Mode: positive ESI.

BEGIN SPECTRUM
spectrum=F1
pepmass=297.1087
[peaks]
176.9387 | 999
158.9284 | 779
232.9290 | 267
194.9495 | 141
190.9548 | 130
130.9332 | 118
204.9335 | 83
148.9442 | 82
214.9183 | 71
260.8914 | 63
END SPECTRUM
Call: Likely inorganic or metal-containing ion. tR 3.6 min.

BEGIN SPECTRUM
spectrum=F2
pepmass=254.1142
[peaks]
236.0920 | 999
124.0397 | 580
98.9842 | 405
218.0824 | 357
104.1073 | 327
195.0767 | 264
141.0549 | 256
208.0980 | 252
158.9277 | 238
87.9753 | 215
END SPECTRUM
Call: By mass alone: 141.0549 C7H9O3+, 124.0397 C6H6NO2+, 104.1073 C5H14NO+. No formula scored well. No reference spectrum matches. tR 3.6 min.

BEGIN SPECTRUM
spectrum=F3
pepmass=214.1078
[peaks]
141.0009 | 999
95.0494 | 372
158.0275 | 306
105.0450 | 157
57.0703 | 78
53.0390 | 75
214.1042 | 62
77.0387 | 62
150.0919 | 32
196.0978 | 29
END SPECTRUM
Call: Ion formula probably C10H16NO4+. The call may need more than this one scan. Some main peaks are unassigned, so the spectrum may be mixed. tR 3.6 min.

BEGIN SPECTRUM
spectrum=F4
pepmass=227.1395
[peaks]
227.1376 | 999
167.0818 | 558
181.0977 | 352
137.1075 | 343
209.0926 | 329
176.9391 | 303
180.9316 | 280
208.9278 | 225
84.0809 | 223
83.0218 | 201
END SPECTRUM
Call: Mass differences fit C2H6O to 181.0977. By mass alone: 167.0818 C8H11N2O2+, 137.1075 C8H13N2+, 84.0809 C5H10N+. Tentative formulas, best first: C11H19N2O3+ 0.11. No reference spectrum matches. tR 3.7 min.

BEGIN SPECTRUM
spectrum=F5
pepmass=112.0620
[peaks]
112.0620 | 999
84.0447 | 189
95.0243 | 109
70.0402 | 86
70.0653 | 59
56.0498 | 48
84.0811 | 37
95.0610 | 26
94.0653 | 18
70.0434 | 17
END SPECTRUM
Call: The ion is C3H6N5+. tR 3.7 min.

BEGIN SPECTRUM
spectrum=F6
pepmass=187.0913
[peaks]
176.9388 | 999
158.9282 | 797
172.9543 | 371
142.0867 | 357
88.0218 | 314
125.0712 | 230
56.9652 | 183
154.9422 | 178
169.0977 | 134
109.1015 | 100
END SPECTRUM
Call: By mass alone: 125.0712 C6H9N2O+, 109.1015 C8H13+. No formula scored well. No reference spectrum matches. tR 3.7 min.

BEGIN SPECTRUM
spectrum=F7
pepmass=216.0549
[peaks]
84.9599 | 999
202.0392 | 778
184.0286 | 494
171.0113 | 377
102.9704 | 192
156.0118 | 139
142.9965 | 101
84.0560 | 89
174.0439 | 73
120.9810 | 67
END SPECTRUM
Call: Likely calcium adduct ion: CaC7H14NO4+. tR 3.7 min.

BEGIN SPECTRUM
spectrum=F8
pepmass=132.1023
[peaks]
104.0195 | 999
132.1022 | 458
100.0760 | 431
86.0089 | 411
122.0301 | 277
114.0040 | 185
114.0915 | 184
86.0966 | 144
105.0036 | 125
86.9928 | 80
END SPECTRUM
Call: Ion C6H14NO2+, likely [M+H]+ of C6H13NO2; structure open. Some main peaks are unassigned, so the spectrum may be mixed. tR 3.7 min.

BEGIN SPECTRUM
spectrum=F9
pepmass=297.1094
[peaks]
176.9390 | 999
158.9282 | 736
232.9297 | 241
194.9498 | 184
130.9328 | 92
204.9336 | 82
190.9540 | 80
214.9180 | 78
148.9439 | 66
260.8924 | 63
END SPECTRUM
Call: Likely inorganic or metal-containing ion. tR 3.7 min.

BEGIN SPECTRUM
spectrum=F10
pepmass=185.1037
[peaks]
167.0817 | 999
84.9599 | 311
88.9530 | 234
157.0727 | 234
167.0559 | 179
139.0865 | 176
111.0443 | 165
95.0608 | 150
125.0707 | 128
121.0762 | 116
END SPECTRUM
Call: Ion formula probably C7H13N4O2+. This scan alone may not settle the call. tR 3.7 min.

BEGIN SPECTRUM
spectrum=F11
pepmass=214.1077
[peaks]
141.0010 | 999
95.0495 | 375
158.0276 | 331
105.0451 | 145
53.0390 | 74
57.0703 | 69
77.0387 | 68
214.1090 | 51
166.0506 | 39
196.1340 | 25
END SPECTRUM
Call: By mass alone: 105.0451 C6H5N2+, 95.0495 C6H7O+, 77.0387 C6H5+, 57.0703 C4H9+, 53.0390 C4H5+. No formula scored well. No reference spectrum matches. tR 3.7 min.

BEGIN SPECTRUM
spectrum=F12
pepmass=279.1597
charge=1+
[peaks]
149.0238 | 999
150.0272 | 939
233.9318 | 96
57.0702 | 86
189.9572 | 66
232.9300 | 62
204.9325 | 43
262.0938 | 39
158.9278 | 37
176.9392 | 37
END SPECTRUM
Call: [M+H]+ of C16H22O4; a weak lead is Dibutyl phthalate, CCCCOC(=O)c1ccccc1C(=O)OCCCC or something close to it. Class: Benzene and substituted derivatives. tR 3.7 min.
Possible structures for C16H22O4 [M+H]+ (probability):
  0.16 Dibutyl phthalate, CCCCOC(=O)c1ccccc1C(=O)OCCCC
  0.05 Diisobutyl phthalate, CC(C)COC(=O)c1ccccc1C(=O)OCC(C)C
  0.04 Octyl hydrogen phthalate, CCCCCCCCOC(=O)c1ccccc1C(=O)O
  0.75 not listed
Assigned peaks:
  57.0702 = C4H9+
  149.0238 = C8H5O3+

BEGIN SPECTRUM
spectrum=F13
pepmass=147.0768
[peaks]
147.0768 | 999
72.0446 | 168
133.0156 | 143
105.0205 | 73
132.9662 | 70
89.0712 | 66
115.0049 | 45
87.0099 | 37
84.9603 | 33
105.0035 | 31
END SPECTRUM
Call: Ion C5H11N2O3+, likely [M+H]+ of C5H10N2O3; structure open. tR 3.7 min.

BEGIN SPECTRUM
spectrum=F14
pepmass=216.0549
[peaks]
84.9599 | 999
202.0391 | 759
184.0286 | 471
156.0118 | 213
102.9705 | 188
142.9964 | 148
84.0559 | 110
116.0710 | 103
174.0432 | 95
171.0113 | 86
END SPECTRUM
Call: Likely calcium adduct ion: CaC7H14NO4+. tR 3.7 min.

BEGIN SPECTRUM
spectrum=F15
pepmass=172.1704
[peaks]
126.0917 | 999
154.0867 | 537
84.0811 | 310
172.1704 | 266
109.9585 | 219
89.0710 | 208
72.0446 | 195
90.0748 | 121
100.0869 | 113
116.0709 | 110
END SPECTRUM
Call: Ion formula probably C10H22NO+. tR 3.7 min.

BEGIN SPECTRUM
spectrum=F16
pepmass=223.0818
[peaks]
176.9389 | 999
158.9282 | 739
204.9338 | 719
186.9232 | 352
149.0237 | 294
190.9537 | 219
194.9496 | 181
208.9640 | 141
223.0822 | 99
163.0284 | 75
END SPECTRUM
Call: Likely inorganic or metal-containing ion. tR 3.7 min.

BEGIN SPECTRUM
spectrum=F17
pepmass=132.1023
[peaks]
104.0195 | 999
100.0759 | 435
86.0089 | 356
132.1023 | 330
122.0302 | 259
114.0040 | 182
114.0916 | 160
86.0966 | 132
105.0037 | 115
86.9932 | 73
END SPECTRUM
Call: Ion C6H14NO2+, likely [M+H]+ of C6H13NO2; structure open. Some main peaks are unassigned, so the spectrum may be mixed. tR 3.7 min.

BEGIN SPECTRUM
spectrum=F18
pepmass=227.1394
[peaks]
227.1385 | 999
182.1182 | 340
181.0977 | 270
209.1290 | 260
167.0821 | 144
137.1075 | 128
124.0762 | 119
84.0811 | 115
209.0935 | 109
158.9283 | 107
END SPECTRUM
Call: Ion formula probably C11H19N2O3+. tR 3.8 min.
Assigned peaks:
  84.0811 = C5H10N+
  124.0762 = C7H10NO+
  137.1075 = C8H13N2+ (loss of C3H6O3)
  167.0821 = C8H11N2O2+ (loss of C3H8O)
  181.0977 = C9H13N2O2+ (loss of C2H6O)
  182.1182 = C10H16NO2+ (loss of CH3NO)
  209.1290 = C11H17N2O2+ (loss of H2O)
  227.1385 = precursor

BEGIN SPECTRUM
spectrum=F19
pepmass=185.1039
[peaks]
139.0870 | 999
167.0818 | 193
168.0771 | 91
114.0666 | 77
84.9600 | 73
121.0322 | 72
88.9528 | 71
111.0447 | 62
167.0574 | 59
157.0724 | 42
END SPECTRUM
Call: The ion is C7H13N4O2+. tR 3.8 min.

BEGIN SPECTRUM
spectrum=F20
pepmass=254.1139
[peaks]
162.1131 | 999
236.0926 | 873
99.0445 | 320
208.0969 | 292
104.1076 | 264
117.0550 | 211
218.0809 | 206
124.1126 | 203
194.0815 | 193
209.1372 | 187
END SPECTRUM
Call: By mass alone: 162.1131 C7H16NO3+, 124.1126 C8H14N+, 117.0550 C5H9O3+, 104.1076 C5H14NO+, 99.0445 C5H7O2+. No formula scored well. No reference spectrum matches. tR 3.8 min.

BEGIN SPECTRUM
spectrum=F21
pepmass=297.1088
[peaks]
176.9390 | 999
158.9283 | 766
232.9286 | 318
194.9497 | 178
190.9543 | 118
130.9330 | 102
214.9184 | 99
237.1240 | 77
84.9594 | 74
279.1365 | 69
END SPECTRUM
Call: Likely inorganic or metal-containing ion. tR 3.8 min.

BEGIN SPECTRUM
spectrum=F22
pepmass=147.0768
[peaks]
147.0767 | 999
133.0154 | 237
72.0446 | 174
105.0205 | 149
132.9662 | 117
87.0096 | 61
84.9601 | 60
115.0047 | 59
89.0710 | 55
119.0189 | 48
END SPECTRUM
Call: Ion C5H11N2O3+, likely [M+H]+ of C5H10N2O3; structure open. tR 3.8 min.

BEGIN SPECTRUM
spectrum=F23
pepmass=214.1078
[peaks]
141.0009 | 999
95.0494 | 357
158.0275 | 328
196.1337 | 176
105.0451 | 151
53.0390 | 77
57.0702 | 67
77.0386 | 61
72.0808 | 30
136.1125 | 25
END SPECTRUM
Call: Ion formula probably C10H16NO4+. The call may need more than this one scan. Some main peaks are unassigned, so the spectrum may be mixed. tR 3.8 min.

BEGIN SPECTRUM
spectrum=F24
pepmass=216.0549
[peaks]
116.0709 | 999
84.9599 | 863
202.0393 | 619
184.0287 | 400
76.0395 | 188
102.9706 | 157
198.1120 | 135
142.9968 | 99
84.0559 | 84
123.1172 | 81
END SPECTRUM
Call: Likely calcium adduct ion: CaC7H14NO4+. tR 3.8 min.

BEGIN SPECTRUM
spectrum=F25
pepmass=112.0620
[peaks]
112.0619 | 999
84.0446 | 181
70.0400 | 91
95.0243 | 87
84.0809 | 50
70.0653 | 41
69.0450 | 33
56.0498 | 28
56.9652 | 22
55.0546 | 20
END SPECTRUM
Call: The ion is C3H6N5+. tR 3.8 min.

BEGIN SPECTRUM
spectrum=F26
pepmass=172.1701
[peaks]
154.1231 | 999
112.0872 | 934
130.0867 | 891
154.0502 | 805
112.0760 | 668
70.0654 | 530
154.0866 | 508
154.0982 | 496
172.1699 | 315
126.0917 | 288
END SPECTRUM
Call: Ion C10H22NO+, likely [M+H]+ of C10H21NO; structure open. tR 3.8 min.

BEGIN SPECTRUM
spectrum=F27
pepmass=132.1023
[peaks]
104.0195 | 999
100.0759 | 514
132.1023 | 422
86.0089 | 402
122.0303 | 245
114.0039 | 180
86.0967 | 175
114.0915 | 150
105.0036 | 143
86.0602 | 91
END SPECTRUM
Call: Ion C6H14NO2+, likely [M+H]+ of C6H13NO2; structure open. Some main peaks are unassigned, so the spectrum may be mixed. tR 3.8 min.

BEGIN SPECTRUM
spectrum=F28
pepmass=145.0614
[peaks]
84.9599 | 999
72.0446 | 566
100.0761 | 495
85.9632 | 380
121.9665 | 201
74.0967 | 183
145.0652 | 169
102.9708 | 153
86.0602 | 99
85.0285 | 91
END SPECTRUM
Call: Ion formula probably C5H9N2O3+. The call may need more than this one scan. Some main peaks are unassigned, so the spectrum may be mixed. tR 3.8 min.

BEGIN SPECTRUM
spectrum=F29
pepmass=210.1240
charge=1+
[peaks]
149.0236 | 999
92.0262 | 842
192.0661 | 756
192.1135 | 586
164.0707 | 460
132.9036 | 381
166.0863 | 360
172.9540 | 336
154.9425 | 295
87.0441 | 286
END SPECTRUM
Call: Mass differences fit H2O to 192.1135. By mass alone: 87.0441 C4H7O2+. No formula scored well. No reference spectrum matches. tR 3.8 min.

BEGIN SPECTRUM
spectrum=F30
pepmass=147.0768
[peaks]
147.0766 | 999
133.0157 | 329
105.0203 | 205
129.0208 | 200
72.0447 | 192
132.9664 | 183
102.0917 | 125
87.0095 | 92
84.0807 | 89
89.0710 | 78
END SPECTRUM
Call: The ion is C5H11N2O3+. This scan alone may not settle the call. tR 3.8 min.

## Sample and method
Acquired on: Q Exactive
Preparation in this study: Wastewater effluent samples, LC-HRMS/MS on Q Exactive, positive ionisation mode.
Method: positive mode LC-MS/MS Q Exactive
Material: wastewater effluent
Data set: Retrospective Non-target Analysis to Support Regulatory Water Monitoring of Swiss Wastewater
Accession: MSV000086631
